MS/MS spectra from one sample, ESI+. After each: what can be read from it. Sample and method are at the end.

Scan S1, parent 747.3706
469.240 19
377.188 11 C23H25N2O3+
376.190 13
360.189 14
308.200 14
279.132 12
263.142 18
261.124 55 C14H17N2O3+
233.129 100 C13H17N2O2+
86.097 16 C5H12N+
Interpretation: C39H51N6O9+; most likely C39H50N6O9 as [M+H]+. No structure assigned. A better scan would help confirm this. tR 3.5 min.

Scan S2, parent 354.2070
307.899 12
307.088 14
278.950 11
256.053 9
253.888 11
239.103 9
234.188 21
233.191 100 C16H25O+
150.895 10
120.078 8
Interpretation: Tentative composition C22H28NO3+. tR 4.1 min.

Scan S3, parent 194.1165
166.966 10
165.898 9
163.080 10
158.980 11
141.147 10
137.113 11
135.045 100 C8H7O2+ (C3H9N lost)
134.889 8
107.049 29 C7H7O+ (C4H9NO lost)
105.068 8
Interpretation: Composition C11H16NO2+; not identified further. A better scan would help confirm this. tR 4.3 min.
Chance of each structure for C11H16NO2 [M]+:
- (4-carboxyphenyl)methyl-trimethylazanium, C[N+](C)(C)Cc1ccc(C(=O)O)cc1 0.24
- not listed 0.76

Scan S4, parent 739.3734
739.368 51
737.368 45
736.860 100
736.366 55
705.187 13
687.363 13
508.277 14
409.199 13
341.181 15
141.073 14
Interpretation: No confident formula. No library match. tR 3.6 min.

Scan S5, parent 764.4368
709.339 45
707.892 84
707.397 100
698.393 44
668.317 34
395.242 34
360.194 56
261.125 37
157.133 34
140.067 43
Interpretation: No confident formula. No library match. tR 3.5 min.

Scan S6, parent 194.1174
162.011 9
149.000 7
135.044 100 C8H7O2+ (C3H9N lost)
134.026 6
133.076 7
124.104 9
111.056 8
107.049 75 C7H7O+ (C4H9NO lost)
105.070 6 C8H9+ (C3H7NO2 lost)
84.962 16
Interpretation: Composition C11H16NO2+; not identified further. A better scan would help confirm this. tR 3.9 min.
Chance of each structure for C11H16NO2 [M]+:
- (4-carboxyphenyl)methyl-trimethylazanium, C[N+](C)(C)Cc1ccc(C(=O)O)cc1 0.24
- not listed 0.76

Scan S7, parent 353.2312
280.141 12
276.909 10
247.173 13
234.195 11
233.191 100 C16H25O+
221.874 10
206.961 10
201.902 10
198.024 11
136.919 10
Interpretation: Tentative composition C20H33O5+. A better scan would help confirm this. tR 4.1 min.

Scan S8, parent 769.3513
769.351 100 precursor
673.303 15
672.301 26
626.304 15 C31H45N3NaO9+
622.047 11
600.313 13
355.043 12
353.142 13
101.070 11
86.098 14
Interpretation: C39H50N6NaO9+; most likely C39H50N6O9 as [M+Na]+. No structure assigned. This ion alone may not settle the call. tR 3.5 min.

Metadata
Organism: Prevotella melaninogenica
MS platform: maXis
This injection: medium: reinforced clostridial medium with bile salts; material: bacterial culture; extract: methanol; strain: Prevotella melaninogenica D18; time: 72 h anaerobic incubation; method: polar C18 reverse phase, positive ESI, maXis Q-ToF
Data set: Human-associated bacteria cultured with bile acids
